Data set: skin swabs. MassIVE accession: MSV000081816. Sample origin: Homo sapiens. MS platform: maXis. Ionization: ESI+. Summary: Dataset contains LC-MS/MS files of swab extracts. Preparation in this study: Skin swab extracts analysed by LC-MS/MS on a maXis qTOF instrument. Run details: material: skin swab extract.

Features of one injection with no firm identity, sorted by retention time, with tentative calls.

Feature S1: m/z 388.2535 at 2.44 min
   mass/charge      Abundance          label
       89.0596              9 C4H9O2+ (*CCOCCO)
      133.0864             13 C6H13O3+ (*CCOCCOCCO)
      177.1089              6
      221.1340              4
      327.1972              3
      341.2577              5
      371.2259            100 C16H35O9+ loss of NH3
      372.2294             15
      373.2285              3
      388.2516             33 C16H38NO9+ (precursor)
Call: [M+NH4]+ of C16H34O9, probably Octaethylene glycol, OCCOCCOCCOCCOCCOCCOCCOCCO. Class: Organooxygen compounds. Confidence 0.88.
Structure candidates for C16H34O9 [M+NH4]+, most likely first: Octaethylene glycol, OCCOCCOCCOCCOCCOCCOCCOCCO 88% | other 12%

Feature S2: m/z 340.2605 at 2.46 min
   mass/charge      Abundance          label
       97.0827              2
      113.1094              3
      114.0919              3     C6H12NO+
      209.1630             21 C12H21N2O+ loss of C6H13NO2
      210.1653              2
      226.1888              6 C12H24N3O+ loss of C6H10O2
      227.1726             12 C12H23N2O2+ loss of C6H11NO
      228.1679              3 C11H22N3O2+ loss of C7H12O
      322.2489             28 C18H32N3O2+ loss of H2O
      340.2589            100 C18H34N3O3+ (precursor)
Call: [M+H]+ of C18H33N3O3, probably O=C1CCCCCNC(=O)CCCCCNC(=O)CCCCCN1. Confidence 0.72.
Structure candidates for C18H33N3O3 [M+H]+, most likely first: O=C1CCCCCNC(=O)CCCCCNC(=O)CCCCCN1 72% | other 28%

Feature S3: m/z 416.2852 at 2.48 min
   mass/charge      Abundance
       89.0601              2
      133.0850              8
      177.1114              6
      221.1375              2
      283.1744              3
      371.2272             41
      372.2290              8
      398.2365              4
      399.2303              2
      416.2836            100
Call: Neutral losses: C2H7N to 371.2272. Fragments with one fitting formula: 89.0601 C4H9O2+.

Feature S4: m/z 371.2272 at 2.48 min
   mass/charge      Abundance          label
       89.0584             16      C4H9O2+
       90.0626              4
      133.0847             39     C6H13O3+
      134.0866              4
      177.1093             23
      221.1386              7 C10H21O5+ loss of C6H14O4
      239.1427              4
      283.1743              7 C12H27O7+ loss of C4H8O2
      361.6746              3
      371.2235            100 C16H35O9+ (precursor)
Call: Ion formula probably C16H35O9+. A better scan would help confirm this. Confidence 0.81.

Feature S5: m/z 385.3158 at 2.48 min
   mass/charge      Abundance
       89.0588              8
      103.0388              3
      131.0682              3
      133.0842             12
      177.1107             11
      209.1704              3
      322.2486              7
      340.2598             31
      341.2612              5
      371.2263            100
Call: Neutral losses: C2H7N to 340.2598. Fragments with one fitting formula: 89.0588 C4H9O2+.

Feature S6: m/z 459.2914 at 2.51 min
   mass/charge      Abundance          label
      160.0980             15    C7H14NO3+
      204.1225             22    C9H18NO4+
      248.1454             20     C18H18N+
      292.1714             21
      336.2002             20
      414.2703             16 C18H40NO9+ loss of CH3NO
      415.2767             12
      424.2491              9 C19H38NO9+ loss of H2O + NH3
      442.2649            100 C19H40NO10+ loss of NH3
      443.2725             15
Call: Ion formula probably C19H43N2O10+. Another ion of the same compound would help confirm this. Confidence 0.79.

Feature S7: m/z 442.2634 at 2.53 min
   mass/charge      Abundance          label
      118.0807              7
      177.1106              7     C8H17O4+
      204.1227             26    C9H18NO4+
      220.1499              8
      248.1496             48 C11H22NO5+ loss of C8H18O5
      249.1592             15
      336.2024             11 C15H30NO7+ loss of C4H10O3
      414.2835              8
      424.2569             11 C19H38NO9+ loss of H2O
      442.2611            100 C19H40NO10+ (precursor)
Call: Ion C19H40NO10+, likely [M+H]+ of C19H39NO10; structure open. A better scan would help confirm this. Confidence 0.78.
Structure candidates for C19H39NO10 [M+H]+, most likely first: O=CN(CCOCCOCCOCCO)CCOCCOCCOCCOCCO (in silico) 13% | other 87%

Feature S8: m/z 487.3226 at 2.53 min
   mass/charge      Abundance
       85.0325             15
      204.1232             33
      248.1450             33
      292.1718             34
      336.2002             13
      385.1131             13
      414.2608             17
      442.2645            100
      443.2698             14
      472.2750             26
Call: Neutral losses: C2H7N to 442.2645.

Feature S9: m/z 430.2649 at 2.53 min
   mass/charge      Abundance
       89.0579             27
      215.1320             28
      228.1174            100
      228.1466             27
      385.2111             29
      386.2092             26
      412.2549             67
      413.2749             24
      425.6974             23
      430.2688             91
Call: Neutral losses: H2O to 412.2549. Fragments with one fitting formula: 89.0579 C4H9O2+. Commonly read as 89.0579 (polyethylene glycol unit), though other structures fit.

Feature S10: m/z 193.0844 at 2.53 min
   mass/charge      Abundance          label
      135.0434             18 C8H7O2+ loss of C3H6O
      146.0442              6
      151.0381             19 C8H7O3+ loss of C3H6
      151.0862              2
      153.0407              5
      193.0843            100 C11H13O3+ (precursor)
Call: Ion formula probably C11H13O3+. Confidence 0.64.
Structure candidates for C11H12O3 [M+H]+, most likely first: Helional, CC(C=O)Cc1ccc2c(c1)OCO2 30% | other 70%

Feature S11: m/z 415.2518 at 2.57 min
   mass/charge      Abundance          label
       89.0593             20 C4H9O2+ (*CCOCCO)
      133.0842             50 C6H13O3+ (*CCOCCOCCO)
      177.1117             15 C8H17O4+ (*CCOCCOCCOCCO)
      221.1334              5 C17H17+ loss of CH22O10
      251.1786              6
      265.1634             14 C12H25O6+ (*CCOCCOCCOCCOCCOCCO)
      317.0752              5
      364.1551              5
      371.2232              6 C16H35O9+ loss of C2H4O
      415.2502            100 C18H39O10+ (precursor)
Call: [M+H]+ of C18H38O10, probably Nonaethylene glycol, OCCOCCOCCOCCOCCOCCOCCOCCOCCO. Class: Organooxygen compounds. Confidence 0.79.
Structure candidates for C18H38O10 [M+H]+, most likely first: Nonaethylene glycol, OCCOCCOCCOCCOCCOCCOCCOCCOCCO 79% | OCCOCCOCCOCC(COCCO)COCCOCCOCCO 5% | OCCOCCOCCOCCOCCOCC(O)CCC(CO)(CO)CO 5% | other 11%

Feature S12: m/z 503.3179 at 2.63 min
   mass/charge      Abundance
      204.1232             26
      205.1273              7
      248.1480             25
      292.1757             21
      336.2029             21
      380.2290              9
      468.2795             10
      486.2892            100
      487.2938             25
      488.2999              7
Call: Neutral losses: NH3 to 486.2892.

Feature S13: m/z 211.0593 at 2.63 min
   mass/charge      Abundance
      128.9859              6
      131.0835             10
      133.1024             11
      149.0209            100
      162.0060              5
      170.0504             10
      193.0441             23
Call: The ion is C10H11O5+. A better scan would help confirm this. Some main peaks are unassigned, so the spectrum may be mixed.

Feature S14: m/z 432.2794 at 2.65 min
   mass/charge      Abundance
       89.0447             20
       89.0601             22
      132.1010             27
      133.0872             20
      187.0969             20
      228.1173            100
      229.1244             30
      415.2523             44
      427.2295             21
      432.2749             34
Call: Ion formula probably C18H42NO10+. A better scan would help confirm this.

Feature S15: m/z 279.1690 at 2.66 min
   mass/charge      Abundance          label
       84.0828              3
      103.0625              3
      120.0801            100 C8H10N+ loss of C7H13NO3
      121.0820             11
      132.1000              7 C6H14NO2+ loss of C9H9NO
      149.0235              3
      166.0843              7 C9H12NO2+ loss of C6H11NO
      230.1050              2
      233.1610              7
      279.1677             68 C15H23N2O3+ (precursor)
Call: [M+H]+ of C15H22N2O3; probably Phenylalanylisoleucine, CCC(C)C(NC(=O)C(N)Cc1ccccc1)C(=O)O or a near isomer. Confidence 0.73.

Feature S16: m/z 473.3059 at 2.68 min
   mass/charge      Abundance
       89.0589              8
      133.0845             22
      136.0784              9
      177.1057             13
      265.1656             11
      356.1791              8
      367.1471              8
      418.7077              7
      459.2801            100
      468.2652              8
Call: Fragments with one fitting formula: 89.0589 C4H9O2+.

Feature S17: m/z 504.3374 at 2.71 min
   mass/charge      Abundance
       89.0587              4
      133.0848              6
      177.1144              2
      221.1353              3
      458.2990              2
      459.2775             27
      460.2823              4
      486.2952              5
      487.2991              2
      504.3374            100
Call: Neutral losses: C2H7N to 459.2775. Fragments with one fitting formula: 89.0587 C4H9O2+.

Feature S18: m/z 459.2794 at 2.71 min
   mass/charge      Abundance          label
       89.0573             18
      133.0845             64 C6H13O3+ (*CCOCCOCCO)
      177.1113             40 C8H17O4+ (*CCOCCOCCOCCO)
      221.1349              5
      222.1328              5
      265.1634              6 C12H25O6+ (*CCOCCOCCOCCOCCOCCO)
      327.2025              7 C14H31O8+ (*OCCOCCOCCOCCOCCOCCOCCO)
      371.2271              5 C16H35O9+ (*OCCOCCOCCOCCOCCOCCOCCOCCO)
      415.2479              4
      459.2806            100 C20H43O11+ (precursor)
Call: [M+H]+ of C20H42O11, probably decaethylene glycol, OCCOCCOCCOCCOCCOCCOCCOCCOCCOCCO. Class: Organooxygen compounds. A better scan would help confirm this. Confidence 0.77.
Structure candidates for C20H42O11 [M+H]+, most likely first: decaethylene glycol, OCCOCCOCCOCCOCCOCCOCCOCCOCCOCCO 77% | COC(COCCOCCOCCOCCOCCOCCOCCOCCO)OC 4% | CCOC(O)COCCOCCOCCOCCOCCOCCOCCOCCO 3% | other 16%

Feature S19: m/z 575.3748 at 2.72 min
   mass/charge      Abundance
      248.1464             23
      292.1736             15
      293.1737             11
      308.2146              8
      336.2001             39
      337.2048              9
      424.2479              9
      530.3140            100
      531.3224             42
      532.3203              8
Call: Neutral losses: C2H7N to 530.3140.

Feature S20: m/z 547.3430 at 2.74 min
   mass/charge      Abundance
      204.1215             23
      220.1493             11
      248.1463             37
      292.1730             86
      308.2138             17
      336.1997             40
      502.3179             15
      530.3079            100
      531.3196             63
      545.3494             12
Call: Neutral losses: CH3NO to 502.3179.

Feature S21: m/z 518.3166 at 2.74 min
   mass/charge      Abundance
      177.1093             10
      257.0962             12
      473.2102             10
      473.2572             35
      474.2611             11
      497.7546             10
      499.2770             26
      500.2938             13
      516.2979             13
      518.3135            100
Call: Neutral losses: C2H7N to 473.2572.

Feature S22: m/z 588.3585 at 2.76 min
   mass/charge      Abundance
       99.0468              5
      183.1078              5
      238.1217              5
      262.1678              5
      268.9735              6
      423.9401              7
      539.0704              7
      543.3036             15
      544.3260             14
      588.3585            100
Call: Neutral losses: C2H7N to 543.3036.

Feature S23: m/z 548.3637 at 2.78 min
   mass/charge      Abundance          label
       89.0583              4      C4H9O2+
      133.0850              9     C6H13O3+
      134.0909              2
      177.1120              5     C8H17O4+
      221.1399              2    C10H21O5+
      351.2257              1
      503.3069             17 C22H47O12+ loss of C2H7N
      504.3105              4
      530.3043              2
      548.3630            100 C24H54NO12+ (precursor)
Call: Ion C24H54NO12+, likely [M+NH4]+ of C24H50O12; structure open. Class: Organooxygen compounds. A better scan would help confirm this. Confidence 0.74.
Structure candidates for C24H50O12 [M+NH4]+, most likely first: CCOCCOCCOCCOCCOCCOCCOCCOCCOCCOCCOCCO (in silico) 12% | other 88%

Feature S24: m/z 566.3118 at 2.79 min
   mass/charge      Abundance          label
      226.1251              7
      247.1396              6
      276.0886              7   C14H14NO5+
      279.1654             12
      305.1537              6
      309.1864              7    C21H25O2+
      372.1989              6 C16H31NNaO7+ loss of C8H18O5
      558.3058              8
      564.6562              6
      566.3127            100 C24H49NNaO12+ (precursor)
Call: Ion formula probably C24H49NNaO12+. Another ion of the same compound would help confirm this. Confidence 0.64.

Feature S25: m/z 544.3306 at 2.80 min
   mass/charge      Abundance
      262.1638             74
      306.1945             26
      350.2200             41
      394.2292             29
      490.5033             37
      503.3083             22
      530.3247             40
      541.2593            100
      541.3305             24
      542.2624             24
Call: The ion is C24H50NO12+. Another ion of the same compound would help confirm this.

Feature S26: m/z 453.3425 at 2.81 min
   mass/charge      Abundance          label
      208.1790              4    C12H22N3+
      209.1609             17   C7H21N4O3+
      227.1750              4  C12H23N2O2+
      228.1553             10
      322.2485             10 C18H32N3O2+ loss of C6H13NO2
      339.2896              3 C21H39O3+ loss of C3H6N4O
      435.3293             27 C24H43N4O3+ loss of H2O
      436.3315             10
      451.2517              6
      453.3435            100 C24H45N4O4+ (precursor)
Call: The ion is C24H45N4O4+. A better scan would help confirm this. Confidence 0.96.

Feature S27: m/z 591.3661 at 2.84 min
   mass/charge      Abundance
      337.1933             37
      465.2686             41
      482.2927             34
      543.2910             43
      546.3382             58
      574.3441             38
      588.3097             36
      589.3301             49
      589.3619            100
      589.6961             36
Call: Neutral losses: NH3 to 574.3441.

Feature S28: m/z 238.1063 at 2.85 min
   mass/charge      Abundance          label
      120.0798             29 C8H10N+ loss of C4H6O4
      121.0826              3
      123.0818              3
      166.0844             21 C9H12NO2+ loss of C3H4O2
      192.1009            100 C11H14NO2+ loss of CH2O2
      193.1015             20
      208.1274              3
      220.0973             14 C12H14NO3+ loss of H2O
      221.1005              6
      238.1064             41 C12H16NO4+ (precursor)
Call: Tentatively N-lactoyl-phenylalanine, CC(O)C(=O)NC(Cc1ccccc1)C(=O)O (C12H15NO4, [M+H]+). Class: Carboxylic acids and derivatives. Confidence 0.60.
Structure candidates for C12H15NO4 [M+H]+, most likely first: N-lactoyl-phenylalanine, CC(O)C(=O)NC(Cc1ccccc1)C(=O)O 60% | 3-hydroxypropionyl phenylalanine, O=C(CCO)NC(Cc1ccccc1)C(=O)O 7% | other 33%

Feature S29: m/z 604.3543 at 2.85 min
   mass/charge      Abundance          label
      133.0838             21
      218.1352              9
      262.1628              7   C12H24NO5+
      306.1926             10   C14H28NO6+
      350.2152             18   C16H32NO7+
      438.2648             16 C20H40NO9+ loss of C6H14O5
      587.3271             65 C26H51O14+ loss of NH3
      588.3523             36
      589.3387             10
      604.3503            100 C26H54NO14+ (precursor)
Call: Ion formula probably C26H54NO14+. A better scan would help confirm this. Confidence 0.86.

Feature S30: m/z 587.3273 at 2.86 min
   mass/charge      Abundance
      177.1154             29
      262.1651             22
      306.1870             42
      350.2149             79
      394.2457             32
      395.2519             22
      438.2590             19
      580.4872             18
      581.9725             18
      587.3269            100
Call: Ion formula probably C26H51O14+. Another ion of the same compound would help confirm this.
